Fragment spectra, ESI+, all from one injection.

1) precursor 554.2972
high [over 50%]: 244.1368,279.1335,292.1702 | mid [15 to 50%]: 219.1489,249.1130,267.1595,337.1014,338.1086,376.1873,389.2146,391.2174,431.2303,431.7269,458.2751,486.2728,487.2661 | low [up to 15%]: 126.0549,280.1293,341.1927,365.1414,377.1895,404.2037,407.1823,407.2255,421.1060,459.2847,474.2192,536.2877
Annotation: Losses from the precursor: H2O to 536.2877. By mass alone: 126.0549 C6H8NO2+. It comes off at 223 s.

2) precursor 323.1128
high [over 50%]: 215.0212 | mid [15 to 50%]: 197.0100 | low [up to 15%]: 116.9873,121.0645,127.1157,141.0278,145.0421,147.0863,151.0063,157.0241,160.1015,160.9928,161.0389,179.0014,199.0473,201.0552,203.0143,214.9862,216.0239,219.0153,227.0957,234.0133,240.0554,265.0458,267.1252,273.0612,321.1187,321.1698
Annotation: By mass alone: 121.0645 C8H9O+. It comes off at 283 s.

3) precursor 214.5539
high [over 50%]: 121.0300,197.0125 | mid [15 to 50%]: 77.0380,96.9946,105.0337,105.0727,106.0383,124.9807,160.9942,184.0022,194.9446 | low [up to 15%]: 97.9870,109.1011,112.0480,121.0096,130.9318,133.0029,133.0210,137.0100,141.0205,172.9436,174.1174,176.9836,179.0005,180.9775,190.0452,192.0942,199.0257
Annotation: Not annotated. It comes off at 332 s.

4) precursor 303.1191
high [over 50%]: 105.0334 [C7H5O+],149.0591 [C9H9O2+] | mid [15 to 50%]: 150.0629 | low [up to 15%]: 77.0376 [C6H5+],91.0523,95.0844 [C7H11+],102.0915,105.0710,107.0620,157.0163,162.0684,163.0747 [C10H11O2+],165.9931,180.0922,181.0421,190.9678,192.9848,193.0734,193.0900,193.1524,208.0542,208.1392,214.9155,218.9825,221.1260,247.1257,269.1773,301.1437
Annotation: Ion C15H20NaO5+, likely [M+Na]+ of C15H20O5; structure open. It comes off at 357 s.
Candidates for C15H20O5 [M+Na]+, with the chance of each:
  2-[2-(prop-2-enoxymethoxy)ethoxy]ethyl benzoate, C=CCOCOCCOCCOC(=O)c1ccccc1 (0.20)
  2-[2-(2-ethenoxyethoxy)ethoxy]ethyl benzoate, C=COCCOCCOCCOC(=O)c1ccccc1 (0.12)
  CC1COC(COCCOC(=O)c2ccccc2)CO1 (in silico) (0.04)
  other (0.64)

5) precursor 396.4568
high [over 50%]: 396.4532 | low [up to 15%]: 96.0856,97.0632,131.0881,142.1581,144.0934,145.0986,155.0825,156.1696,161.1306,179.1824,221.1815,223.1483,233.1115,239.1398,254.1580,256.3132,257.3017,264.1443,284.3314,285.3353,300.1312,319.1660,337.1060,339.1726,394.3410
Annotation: Best ion formula, uncertain: C27H58N+. A better scan would help confirm this. It comes off at 522 s.

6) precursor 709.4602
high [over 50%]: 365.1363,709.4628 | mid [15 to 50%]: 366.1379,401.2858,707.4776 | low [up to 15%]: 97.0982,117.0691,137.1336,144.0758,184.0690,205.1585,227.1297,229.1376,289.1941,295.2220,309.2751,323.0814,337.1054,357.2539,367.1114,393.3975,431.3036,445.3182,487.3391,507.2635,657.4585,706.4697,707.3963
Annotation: By mass alone: 144.0758 C5H10N3O2+, 117.0691 C9H9+. It comes off at 530 s.

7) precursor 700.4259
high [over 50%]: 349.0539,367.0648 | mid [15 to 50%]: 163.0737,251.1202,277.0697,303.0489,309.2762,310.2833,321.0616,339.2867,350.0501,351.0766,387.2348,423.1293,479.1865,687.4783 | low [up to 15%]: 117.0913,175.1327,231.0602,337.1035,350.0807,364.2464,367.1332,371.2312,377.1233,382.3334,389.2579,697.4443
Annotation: By mass alone: 117.0913 C6H13O2+. It comes off at 539 s.

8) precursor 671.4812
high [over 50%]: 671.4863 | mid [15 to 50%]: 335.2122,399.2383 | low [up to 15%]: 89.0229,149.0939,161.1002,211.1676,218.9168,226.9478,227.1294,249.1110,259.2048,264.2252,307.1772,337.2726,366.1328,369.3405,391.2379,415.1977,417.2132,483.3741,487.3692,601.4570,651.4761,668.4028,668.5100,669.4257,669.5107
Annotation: Losses from the precursor: HF to 651.4761. By mass alone: 89.0229 C3H5O3+. It comes off at 605 s.

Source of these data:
Organism: Homo sapiens
Mass spectrometer: maXis
Study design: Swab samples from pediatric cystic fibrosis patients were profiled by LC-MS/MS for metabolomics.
Method: maXis LC-MS/MS
Clinical group: pediatric cystic fibrosis
Title: Pediatric CF samples
